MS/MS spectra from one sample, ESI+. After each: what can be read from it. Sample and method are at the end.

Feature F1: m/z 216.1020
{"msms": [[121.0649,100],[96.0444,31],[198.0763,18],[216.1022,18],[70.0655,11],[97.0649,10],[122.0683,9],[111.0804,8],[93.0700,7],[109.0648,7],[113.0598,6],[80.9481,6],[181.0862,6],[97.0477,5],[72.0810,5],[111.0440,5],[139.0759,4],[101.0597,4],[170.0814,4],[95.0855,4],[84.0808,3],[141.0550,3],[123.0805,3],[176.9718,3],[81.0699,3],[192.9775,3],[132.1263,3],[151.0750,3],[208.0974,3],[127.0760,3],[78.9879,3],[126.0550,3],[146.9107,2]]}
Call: Best ion formula, uncertain: C13H14NO2+. Estimated probability 0.79. Observed at 49 s.
Peak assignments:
70.0655 = C4H8N+
93.0700 = C7H9+
96.0444 = C5H6NO+
97.0649 = C6H9O+
101.0597 = C5H9O2+
109.0648 = C7H9O+
111.0440 = C6H7O2+
111.0804 = C7H11O+
113.0598 = C6H9O2+
121.0649 = C8H9O+ (loss of C5H5NO)
139.0759 = C8H11O2+ (loss of C5H3N)
216.1022 = C13H14NO2+ (precursor)

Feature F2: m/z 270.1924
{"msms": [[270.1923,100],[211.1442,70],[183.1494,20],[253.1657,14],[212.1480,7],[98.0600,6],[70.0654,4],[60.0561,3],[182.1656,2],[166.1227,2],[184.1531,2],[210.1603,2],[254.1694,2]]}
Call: [M+H]+ of C12H23N5O2; a weak lead is cyclo(L-Leu-Arg), CC(C)CC1NC(=O)C(CCCNC(=N)N)NC1=O or something close to it. Likely class: Carboxylic acids and derivatives. Estimated probability 0.51. Observed at 46 s.
Peak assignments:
70.0654 = C4H8N+
98.0600 = C5H8NO+
183.1494 = C10H19N2O+ (loss of C2H5N3O)
211.1442 = C11H19N2O2+ (loss of CH5N3)
253.1657 = C12H21N4O2+ (loss of NH3)
270.1923 = C12H24N5O2+ (precursor)
Structure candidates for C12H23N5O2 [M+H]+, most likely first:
cyclo(L-Leu-Arg), CC(C)CC1NC(=O)C(CCCNC(=N)N)NC1=O: 36%
CCC(C)C1NC(=O)C(CCCNC(=N)N)NC1=O (in silico): 8%
none of these: 56%

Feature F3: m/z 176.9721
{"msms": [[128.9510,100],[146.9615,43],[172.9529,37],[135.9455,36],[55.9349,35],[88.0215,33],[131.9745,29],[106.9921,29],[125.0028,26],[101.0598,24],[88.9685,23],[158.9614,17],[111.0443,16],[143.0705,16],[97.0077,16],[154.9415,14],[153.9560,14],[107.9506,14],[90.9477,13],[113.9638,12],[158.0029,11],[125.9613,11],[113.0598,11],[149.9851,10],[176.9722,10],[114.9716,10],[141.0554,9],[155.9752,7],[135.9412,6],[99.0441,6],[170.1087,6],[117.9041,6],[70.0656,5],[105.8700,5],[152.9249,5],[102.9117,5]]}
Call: Reads as inorganic or metal-containing ion. Estimated probability 0.80. Observed at 50 s.

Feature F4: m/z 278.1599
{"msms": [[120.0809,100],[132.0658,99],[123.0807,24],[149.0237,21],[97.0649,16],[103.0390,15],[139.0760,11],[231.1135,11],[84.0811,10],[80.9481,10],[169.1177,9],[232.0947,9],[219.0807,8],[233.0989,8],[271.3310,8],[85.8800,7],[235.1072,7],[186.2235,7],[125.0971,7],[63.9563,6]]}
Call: Best ion formula, uncertain: C12H24NO6+. Estimated probability 0.64. Observed at 48 s.
Peak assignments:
84.0811 = C5H10N+
97.0649 = C6H9O+
103.0390 = C4H7O3+
120.0809 = C8H10N+
125.0971 = C8H13O+
132.0658 = C5H10NO3+
139.0760 = C8H11O2+
149.0237 = C8H5O3+

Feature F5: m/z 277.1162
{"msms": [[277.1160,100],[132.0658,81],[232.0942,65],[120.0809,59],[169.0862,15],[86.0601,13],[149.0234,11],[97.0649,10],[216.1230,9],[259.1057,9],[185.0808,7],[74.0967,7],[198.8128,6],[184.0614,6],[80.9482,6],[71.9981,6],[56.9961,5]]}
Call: Best ion formula, uncertain: C12H18N2NaO4+. This scan alone may not settle the call. Estimated probability 0.83. Observed at 46 s.
Peak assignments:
74.0967 = C4H12N+
86.0601 = C4H8NO+
97.0649 = C6H9O+
120.0809 = C8H10N+
132.0658 = C5H10NO3+
149.0234 = C8H5O3+
169.0862 = C9H13O3+
184.0614 = C8H10NO4+ (loss of C4H8NNa)
185.0808 = C9H13O4+ (loss of C3H5N2Na)
232.0942 = C11H15NNaO3+ (loss of CH3NO)
259.1057 = C12H16N2NaO3+ (loss of H2O)
277.1160 = C12H18N2NaO4+ (precursor)

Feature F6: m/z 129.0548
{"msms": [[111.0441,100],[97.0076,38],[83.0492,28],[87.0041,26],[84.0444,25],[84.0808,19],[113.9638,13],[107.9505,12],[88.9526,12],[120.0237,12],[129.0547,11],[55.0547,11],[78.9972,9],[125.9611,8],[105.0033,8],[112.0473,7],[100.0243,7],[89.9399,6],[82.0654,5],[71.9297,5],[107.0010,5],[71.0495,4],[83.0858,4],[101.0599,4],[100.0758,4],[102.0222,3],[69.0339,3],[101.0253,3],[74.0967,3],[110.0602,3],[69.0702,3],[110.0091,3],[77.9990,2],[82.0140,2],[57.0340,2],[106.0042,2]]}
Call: Precursor loses H2O to 111.0441, CH2O2 to 83.0492, C2H2O3 to 55.0547. Low-mass fragments fit 111.0441 C6H7O2+, 84.0444 C4H6NO+, 83.0492 C5H7O+, 55.0547 C4H7+. Often a marker: 84.0444 (glutamate or glutamine fragment); isomers are possible. Observed at 48 s.

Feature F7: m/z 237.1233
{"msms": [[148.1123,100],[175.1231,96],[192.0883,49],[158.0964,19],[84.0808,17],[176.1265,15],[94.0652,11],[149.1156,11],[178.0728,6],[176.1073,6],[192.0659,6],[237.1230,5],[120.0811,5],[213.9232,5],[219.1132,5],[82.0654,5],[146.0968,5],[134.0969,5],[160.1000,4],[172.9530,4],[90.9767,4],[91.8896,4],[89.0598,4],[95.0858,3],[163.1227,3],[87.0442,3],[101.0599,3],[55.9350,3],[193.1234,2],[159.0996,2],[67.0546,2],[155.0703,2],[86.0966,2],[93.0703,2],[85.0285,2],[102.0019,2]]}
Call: Best ion formula, uncertain: C12H17N2O3+. Estimated probability 0.78. Observed at 45 s.
Peak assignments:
82.0654 = C5H8N+
84.0808 = C5H10N+
94.0652 = C6H8N+
120.0811 = C8H10N+
134.0969 = C9H12N+
146.0968 = C10H12N+ (loss of C2H5NO3)
148.1123 = C10H14N+ (loss of C2H3NO3)
158.0964 = C11H12N+ (loss of CH5NO3)
175.1231 = C11H15N2+ (loss of CH2O3)
176.1073 = C11H14NO+ (loss of CH3NO2)
192.0659 = C10H10NO3+ (loss of C2H7N)
219.1132 = C12H15N2O2+ (loss of H2O)
237.1230 = C12H17N2O3+ (precursor)
Structure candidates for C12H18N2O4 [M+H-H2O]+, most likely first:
pyrraline, NC(CCCCn1c(C=O)ccc1CO)C(=O)O: 23%
none of these: 77%

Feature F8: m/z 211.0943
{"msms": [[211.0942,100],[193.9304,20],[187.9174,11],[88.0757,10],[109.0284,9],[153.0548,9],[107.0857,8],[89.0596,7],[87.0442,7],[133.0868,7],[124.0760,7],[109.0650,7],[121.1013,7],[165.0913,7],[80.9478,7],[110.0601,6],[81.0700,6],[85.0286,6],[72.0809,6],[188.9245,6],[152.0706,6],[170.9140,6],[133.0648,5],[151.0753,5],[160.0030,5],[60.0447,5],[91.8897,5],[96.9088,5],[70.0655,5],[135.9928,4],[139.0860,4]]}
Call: Low-mass fragments fit 153.0548 C8H9O3+, 152.0706 C8H10NO2+, 89.0596 C4H9O2+, 88.0757 C4H10NO+, 87.0442 C4H7O2+, 85.0286 C4H5O2+, 81.0700 C6H9+, 72.0809 C4H10N+, 70.0655 C4H8N+, 60.0447 C2H6NO+. Often a marker: 89.0596 (polyethylene glycol unit), 70.0655 (proline immonium); isomers are possible. Observed at 44 s.

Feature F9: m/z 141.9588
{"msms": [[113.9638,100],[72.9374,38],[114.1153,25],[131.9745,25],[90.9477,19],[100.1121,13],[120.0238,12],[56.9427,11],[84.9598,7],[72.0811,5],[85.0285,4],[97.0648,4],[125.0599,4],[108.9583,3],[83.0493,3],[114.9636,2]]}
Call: Reads as inorganic or metal-containing ion. Estimated probability 0.80. Observed at 45 s.

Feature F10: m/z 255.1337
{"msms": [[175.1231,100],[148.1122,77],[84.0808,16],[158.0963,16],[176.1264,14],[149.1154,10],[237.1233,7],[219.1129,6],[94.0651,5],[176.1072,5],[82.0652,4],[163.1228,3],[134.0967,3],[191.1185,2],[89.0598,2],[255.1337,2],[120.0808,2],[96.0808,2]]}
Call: [M+H]+ of C12H18N2O4; best candidate, uncertain: pyrraline, NC(CCCCn1c(C=O)ccc1CO)C(=O)O. Estimated probability 0.69. Observed at 45 s.
Peak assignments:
82.0652 = C5H8N+
84.0808 = C5H10N+
94.0651 = C6H8N+
148.1122 = C10H14N+
158.0963 = C11H12N+ (loss of CH7NO4)
175.1231 = C11H15N2+ (loss of CH4O4)
176.1072 = C11H14NO+ (loss of CH5NO3)
219.1129 = C12H15N2O2+ (loss of 2 H2O)
237.1233 = C12H17N2O3+ (loss of H2O)
255.1337 = C12H19N2O4+ (precursor)
Structure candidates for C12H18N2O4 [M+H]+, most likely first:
pyrraline, NC(CCCCn1c(C=O)ccc1CO)C(=O)O: 69%
NC(CCCCc1cc(CO)[nH]c1C=O)C(=O)O: 4%
none of these: 27%

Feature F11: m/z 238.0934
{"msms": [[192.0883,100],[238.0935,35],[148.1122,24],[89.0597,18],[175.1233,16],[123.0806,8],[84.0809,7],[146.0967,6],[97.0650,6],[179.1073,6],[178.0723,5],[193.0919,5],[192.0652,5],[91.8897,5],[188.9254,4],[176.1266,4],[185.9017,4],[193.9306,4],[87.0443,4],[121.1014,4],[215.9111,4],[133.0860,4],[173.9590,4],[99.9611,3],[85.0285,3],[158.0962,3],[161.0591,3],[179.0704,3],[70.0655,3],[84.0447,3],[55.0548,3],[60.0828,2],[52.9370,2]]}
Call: [M+H]+ of C9H11N5O3; best candidate, uncertain: Sepiapterin, CC(O)C(=O)C1=Nc2c([nH]c(N)nc2=O)NC1. Estimated probability 0.51. Observed at 44 s.
Peak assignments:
84.0809 = C5H10N+
89.0597 = C4H9O2+
97.0650 = C6H9O+
178.0723 = C7H8N5O+ (loss of C2H4O2)
192.0883 = C8H10N5O+ (loss of CH2O2)
238.0935 = C9H12N5O3+ (precursor)
Structure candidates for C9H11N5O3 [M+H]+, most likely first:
Sepiapterin, CC(O)C(=O)C1=Nc2c([nH]c(N)nc2=O)NC1: 51%
none of these: 49%

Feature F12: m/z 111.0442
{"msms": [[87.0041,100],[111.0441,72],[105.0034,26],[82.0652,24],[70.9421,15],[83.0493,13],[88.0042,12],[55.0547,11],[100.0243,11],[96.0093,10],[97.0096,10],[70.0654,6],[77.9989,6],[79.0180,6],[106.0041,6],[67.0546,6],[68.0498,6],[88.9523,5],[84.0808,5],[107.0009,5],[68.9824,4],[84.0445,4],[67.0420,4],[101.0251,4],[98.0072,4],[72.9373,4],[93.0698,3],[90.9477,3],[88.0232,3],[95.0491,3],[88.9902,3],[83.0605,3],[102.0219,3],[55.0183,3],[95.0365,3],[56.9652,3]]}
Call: C6H7O2+; most likely C6H6O2 as [M+H]+. No structure assigned. Observed at 47 s.

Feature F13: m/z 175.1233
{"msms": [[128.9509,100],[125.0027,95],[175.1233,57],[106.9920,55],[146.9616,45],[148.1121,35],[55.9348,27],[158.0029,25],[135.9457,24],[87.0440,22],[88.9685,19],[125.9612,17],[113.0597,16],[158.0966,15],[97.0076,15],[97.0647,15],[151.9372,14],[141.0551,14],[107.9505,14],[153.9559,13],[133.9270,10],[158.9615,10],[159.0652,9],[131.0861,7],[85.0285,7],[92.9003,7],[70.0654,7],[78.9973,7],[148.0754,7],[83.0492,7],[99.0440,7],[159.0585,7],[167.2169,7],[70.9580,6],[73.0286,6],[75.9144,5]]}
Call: Best ion formula, uncertain: C11H15N2+. May be an in-source fragment. Some main peaks are unassigned, so the spectrum may be mixed. Observed at 49 s.

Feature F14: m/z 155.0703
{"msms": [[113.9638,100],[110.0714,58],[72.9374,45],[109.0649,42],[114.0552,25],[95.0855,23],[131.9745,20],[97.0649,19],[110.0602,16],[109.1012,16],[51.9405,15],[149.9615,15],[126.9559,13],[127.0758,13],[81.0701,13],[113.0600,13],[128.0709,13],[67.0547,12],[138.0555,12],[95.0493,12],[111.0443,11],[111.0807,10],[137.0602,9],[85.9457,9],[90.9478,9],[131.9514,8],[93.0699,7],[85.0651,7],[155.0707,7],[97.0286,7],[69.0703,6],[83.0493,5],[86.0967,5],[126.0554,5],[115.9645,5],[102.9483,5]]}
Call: Best ion formula, uncertain: C8H11O3+. May be an in-source fragment. Some main peaks are unassigned, so the spectrum may be mixed. Observed at 52 s.

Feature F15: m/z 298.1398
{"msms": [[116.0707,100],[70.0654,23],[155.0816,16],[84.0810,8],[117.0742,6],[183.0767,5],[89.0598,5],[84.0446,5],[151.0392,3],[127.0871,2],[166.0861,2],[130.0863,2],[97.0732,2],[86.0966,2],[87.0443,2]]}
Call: C13H20N3O5+; most likely C13H19N3O5 as [M+H]+. No structure assigned. Estimated probability 0.85. Observed at 44 s.
Peak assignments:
70.0654 = C4H8N+
84.0446 = C4H6NO+
84.0810 = C5H10N+
89.0598 = C4H9O2+
116.0707 = C5H10NO2+
155.0816 = C7H11N2O2+
183.0767 = C8H11N2O3+
Structure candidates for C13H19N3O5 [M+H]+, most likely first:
CC(NC(=O)C1CCC(=O)N1)C(=O)N1CCCC1C(=O)O (in silico): 22%
none of these: 78%

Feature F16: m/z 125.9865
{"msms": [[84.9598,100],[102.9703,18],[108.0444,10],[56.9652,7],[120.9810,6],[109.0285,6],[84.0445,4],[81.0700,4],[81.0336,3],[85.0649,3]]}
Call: Likely calcium adduct ion: CaC3H4NO2+. Estimated probability 0.65. Observed at 47 s.

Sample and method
Source: Mus musculus
Instrument: Q Exactive
Treatment: mono-colonized with Streptococcus mitis
Material: feces
Title: Mono-Colonized GF Reporter Mice
Tags: Germ-free, Mouse
Repository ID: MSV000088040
